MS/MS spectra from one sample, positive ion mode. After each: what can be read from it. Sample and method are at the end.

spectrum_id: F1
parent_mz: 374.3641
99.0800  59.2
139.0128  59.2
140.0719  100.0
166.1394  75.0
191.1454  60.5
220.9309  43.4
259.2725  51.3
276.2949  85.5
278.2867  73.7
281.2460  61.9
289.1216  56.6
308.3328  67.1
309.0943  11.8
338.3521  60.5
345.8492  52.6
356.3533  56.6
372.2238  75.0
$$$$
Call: Neutral losses: H2O to 356.3533. Low-mass fragments fit 140.0719 C7H10NO2+, 139.0128 C5H3N2O3+. RT = 402 s

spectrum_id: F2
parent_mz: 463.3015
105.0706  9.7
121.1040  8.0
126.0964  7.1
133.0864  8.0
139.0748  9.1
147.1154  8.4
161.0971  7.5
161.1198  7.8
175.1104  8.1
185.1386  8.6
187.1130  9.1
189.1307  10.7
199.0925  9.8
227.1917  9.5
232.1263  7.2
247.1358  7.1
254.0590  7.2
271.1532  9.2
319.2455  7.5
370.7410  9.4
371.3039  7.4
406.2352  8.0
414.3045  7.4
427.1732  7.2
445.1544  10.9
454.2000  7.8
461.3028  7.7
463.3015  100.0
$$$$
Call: Best ion formula, uncertain: C25H44NaO6+. Another ion of the same compound would help confirm this. RT = 402 s

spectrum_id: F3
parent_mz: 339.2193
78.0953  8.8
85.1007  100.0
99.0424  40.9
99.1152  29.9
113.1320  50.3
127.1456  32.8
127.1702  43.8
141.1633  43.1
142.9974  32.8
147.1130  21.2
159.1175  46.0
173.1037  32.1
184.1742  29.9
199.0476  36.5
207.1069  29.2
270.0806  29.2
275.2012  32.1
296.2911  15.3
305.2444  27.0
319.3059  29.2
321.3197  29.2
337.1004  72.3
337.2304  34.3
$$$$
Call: Neutral losses: CH2O2 + H2O to 275.2012. Low-mass fragments fit 159.1175 C12H15+, 142.9974 C5H3O5+, 141.1633 C10H21+, 113.1320 C8H17+, 85.1007 C6H13+. RT = 403 s

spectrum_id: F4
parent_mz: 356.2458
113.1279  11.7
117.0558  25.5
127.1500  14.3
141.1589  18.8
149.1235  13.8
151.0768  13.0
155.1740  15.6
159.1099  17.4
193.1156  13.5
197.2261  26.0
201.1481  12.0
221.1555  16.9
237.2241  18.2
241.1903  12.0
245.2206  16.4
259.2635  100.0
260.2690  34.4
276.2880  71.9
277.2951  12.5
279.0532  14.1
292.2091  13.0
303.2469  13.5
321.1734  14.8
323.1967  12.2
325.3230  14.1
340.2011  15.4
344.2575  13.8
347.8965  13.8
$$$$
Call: Best ion formula, uncertain: C19H34NO5+. This scan alone may not settle the call. Much of the strong signal is not assigned to this ion. RT = 404 s

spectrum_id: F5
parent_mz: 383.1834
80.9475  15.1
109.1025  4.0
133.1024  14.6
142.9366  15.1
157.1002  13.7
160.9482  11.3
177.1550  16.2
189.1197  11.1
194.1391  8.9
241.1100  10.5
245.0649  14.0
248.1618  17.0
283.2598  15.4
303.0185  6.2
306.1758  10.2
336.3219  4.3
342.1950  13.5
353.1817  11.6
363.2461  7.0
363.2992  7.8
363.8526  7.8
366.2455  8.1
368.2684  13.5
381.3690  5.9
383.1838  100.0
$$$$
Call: Best ion formula, uncertain: C21H28NaO5+. This scan alone may not settle the call. RT = 404 s

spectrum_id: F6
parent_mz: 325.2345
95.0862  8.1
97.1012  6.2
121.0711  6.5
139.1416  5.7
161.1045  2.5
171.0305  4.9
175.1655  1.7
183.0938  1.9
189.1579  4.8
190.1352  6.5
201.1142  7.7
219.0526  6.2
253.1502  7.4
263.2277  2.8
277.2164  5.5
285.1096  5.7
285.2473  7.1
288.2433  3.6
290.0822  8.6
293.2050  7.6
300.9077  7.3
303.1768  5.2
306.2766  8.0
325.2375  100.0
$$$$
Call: The ion is C17H34NaO4+. Another ion of the same compound would help confirm this. RT = 405 s

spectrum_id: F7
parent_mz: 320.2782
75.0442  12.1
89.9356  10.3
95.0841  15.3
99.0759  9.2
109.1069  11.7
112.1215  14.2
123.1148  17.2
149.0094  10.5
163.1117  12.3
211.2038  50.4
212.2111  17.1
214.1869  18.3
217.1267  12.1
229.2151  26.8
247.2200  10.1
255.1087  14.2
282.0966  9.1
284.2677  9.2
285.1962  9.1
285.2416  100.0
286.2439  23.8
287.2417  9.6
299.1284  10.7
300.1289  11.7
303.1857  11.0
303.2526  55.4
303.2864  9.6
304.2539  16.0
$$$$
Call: A weak lead: MG 14:0, C17H34O4, [M+NH4]+. Estimated probability 0.58. RT = 405 s.
Annotated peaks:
75.0442 C3H7O2+
95.0841 C7H11+
163.1117 C11H15O+
211.2038 C14H27O+
229.2151 C14H29O2+ (C3H9NO2 lost)
285.2416 C17H33O3+ (H2O + NH3 lost)
303.2526 C17H35O4+ (NH3 lost)

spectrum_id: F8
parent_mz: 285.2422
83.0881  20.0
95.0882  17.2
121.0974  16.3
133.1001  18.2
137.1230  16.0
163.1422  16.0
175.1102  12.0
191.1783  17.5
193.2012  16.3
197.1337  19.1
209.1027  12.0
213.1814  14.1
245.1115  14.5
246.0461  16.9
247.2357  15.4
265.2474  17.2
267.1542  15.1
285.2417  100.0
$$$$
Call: Best ion formula, uncertain: C17H33O3+. Another ion of the same compound would help confirm this. Much of the strong signal is not assigned to this ion. RT = 405 s

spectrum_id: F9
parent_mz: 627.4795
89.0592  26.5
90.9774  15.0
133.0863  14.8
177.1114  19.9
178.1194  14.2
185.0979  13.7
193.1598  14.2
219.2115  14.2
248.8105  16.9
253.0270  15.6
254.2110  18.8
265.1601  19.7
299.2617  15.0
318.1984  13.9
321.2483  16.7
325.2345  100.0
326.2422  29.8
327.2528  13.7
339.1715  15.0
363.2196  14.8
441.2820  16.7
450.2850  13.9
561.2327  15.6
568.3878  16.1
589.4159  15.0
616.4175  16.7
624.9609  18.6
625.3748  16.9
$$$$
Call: Best ion formula, uncertain: C34H68NaO8+. Another ion of the same compound would help confirm this. RT = 407 s

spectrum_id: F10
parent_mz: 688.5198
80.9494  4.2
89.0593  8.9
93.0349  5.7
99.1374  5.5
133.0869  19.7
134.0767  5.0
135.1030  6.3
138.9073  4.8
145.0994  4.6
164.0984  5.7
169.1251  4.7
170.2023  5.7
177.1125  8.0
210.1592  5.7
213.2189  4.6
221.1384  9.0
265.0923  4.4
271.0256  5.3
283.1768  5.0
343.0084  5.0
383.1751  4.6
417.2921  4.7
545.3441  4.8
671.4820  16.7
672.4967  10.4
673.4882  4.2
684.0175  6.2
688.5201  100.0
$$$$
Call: Best ion formula, uncertain: C34H74NO12+. RT = 408 s

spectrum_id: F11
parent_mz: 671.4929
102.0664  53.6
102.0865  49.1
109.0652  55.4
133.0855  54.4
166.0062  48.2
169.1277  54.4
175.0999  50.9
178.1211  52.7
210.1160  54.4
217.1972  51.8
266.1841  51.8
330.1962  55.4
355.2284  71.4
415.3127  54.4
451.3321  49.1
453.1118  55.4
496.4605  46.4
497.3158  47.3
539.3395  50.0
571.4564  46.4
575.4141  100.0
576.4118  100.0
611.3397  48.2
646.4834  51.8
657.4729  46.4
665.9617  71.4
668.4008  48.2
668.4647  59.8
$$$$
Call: Best ion formula, uncertain: C34H71O12+. This scan alone may not settle the call. RT = 410 s

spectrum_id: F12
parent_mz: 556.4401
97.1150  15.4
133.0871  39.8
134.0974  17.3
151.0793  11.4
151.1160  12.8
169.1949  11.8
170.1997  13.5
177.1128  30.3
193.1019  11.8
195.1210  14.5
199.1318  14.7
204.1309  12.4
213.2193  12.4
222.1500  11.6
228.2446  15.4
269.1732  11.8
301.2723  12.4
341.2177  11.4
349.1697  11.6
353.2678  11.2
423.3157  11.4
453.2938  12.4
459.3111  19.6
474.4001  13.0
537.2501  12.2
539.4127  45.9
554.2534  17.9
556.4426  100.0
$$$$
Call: Best ion formula, uncertain: C28H62NO9+. Estimated probability 0.90. RT = 410 s.
Annotated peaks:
133.0871 C6H13O3+
169.1949 C12H25+
177.1128 C8H17O4+
193.1019 C15H13+
195.1210 C8H19O5+
199.1318 C11H19O3+
213.2193 C14H29O+
222.1500 C13H20NO2+
269.1732 C15H25O4+
301.2723 C18H37O3+
341.2177 C15H33O8+
539.4127 C28H59O9+ (NH3 lost)
556.4426 C28H62NO9+ (precursor)

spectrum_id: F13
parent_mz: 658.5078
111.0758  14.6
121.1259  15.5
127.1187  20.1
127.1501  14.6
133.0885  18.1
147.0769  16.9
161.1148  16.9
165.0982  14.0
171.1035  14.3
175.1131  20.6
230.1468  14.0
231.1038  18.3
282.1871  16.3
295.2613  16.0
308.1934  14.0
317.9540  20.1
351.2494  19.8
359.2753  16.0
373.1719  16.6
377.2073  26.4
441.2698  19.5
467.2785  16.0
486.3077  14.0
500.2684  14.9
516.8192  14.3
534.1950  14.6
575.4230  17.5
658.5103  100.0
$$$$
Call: Best ion formula, uncertain: C33H72NO11+. This scan alone may not settle the call. Much of the strong signal is not assigned to this ion. RT = 411 s

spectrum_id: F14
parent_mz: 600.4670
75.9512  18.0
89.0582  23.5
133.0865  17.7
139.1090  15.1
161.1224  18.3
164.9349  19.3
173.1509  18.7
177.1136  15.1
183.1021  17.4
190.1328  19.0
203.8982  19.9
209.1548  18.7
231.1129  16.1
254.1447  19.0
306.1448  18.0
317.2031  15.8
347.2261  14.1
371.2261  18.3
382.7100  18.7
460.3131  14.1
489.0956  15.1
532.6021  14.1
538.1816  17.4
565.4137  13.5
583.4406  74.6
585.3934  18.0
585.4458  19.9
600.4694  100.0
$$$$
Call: The ion is C30H66NO10+. This scan alone may not settle the call. RT = 412 s

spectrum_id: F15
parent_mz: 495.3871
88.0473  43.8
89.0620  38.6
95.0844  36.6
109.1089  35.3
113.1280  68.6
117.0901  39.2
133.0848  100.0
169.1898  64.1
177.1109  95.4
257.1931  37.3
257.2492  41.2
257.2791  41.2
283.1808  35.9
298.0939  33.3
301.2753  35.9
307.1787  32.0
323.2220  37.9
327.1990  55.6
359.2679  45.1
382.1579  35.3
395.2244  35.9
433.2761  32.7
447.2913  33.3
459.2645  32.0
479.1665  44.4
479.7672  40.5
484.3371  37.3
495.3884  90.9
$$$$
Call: Best ion formula, uncertain: C26H55O8+. This scan alone may not settle the call. Much of the strong signal is not assigned to this ion. RT = 413 s

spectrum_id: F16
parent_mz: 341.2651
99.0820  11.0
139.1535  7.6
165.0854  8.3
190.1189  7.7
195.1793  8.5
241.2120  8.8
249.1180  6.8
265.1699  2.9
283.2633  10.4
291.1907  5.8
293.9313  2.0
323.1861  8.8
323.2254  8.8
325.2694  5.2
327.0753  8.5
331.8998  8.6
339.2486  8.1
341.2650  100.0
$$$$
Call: The ion is C18H38NaO4+. Another ion of the same compound would help confirm this. RT = 416 s

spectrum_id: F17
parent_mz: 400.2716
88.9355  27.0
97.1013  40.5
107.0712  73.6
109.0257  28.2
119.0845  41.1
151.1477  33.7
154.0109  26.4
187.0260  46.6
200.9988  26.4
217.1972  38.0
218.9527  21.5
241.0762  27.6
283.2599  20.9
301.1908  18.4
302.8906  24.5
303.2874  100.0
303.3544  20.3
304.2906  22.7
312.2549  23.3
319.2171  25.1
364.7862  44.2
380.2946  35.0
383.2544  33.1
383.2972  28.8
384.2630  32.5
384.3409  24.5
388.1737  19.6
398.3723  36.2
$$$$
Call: Best ion formula, uncertain: C18H42NO6S+. This scan alone may not settle the call. RT = 417 s

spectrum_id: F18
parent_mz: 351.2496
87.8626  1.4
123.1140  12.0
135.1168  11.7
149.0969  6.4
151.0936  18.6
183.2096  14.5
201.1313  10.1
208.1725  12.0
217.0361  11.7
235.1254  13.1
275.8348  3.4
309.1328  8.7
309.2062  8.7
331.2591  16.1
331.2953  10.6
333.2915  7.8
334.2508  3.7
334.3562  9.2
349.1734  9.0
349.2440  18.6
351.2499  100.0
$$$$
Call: The ion is C19H36NaO4+. Another ion of the same compound would help confirm this. RT = 420 s

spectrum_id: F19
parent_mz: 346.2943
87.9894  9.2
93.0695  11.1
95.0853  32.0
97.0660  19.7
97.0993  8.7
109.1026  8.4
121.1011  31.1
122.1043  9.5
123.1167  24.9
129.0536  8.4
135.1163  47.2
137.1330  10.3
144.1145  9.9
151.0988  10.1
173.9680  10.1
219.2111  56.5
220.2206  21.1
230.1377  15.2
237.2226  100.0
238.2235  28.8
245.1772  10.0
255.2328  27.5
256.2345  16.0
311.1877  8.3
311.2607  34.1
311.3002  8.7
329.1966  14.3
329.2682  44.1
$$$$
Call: C19H40NO4+; most likely C19H36O4 as [M+NH4]+. No structure assigned. Estimated probability 0.82. RT = 421 s.
Annotated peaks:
93.0695 C7H9+
95.0853 C7H11+
97.0660 C6H9O+
121.1011 C9H13+
123.1167 C9H15+
129.0536 C6H9O3+
135.1163 C10H15+
137.1330 C10H17+
219.2111 C16H27+
237.2226 C16H29O+
255.2328 C16H31O2+ (C3H9NO2 lost)
329.2682 C19H37O4+ (NH3 lost)

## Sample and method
Organism: Homo sapiens
Instrument: maXis
This injection: material: skin swab, Face; method: C18 positive ESI, maXis Q-TOF; clinical group: healthy; treatment: personal products resumed; time: week 8.5
Data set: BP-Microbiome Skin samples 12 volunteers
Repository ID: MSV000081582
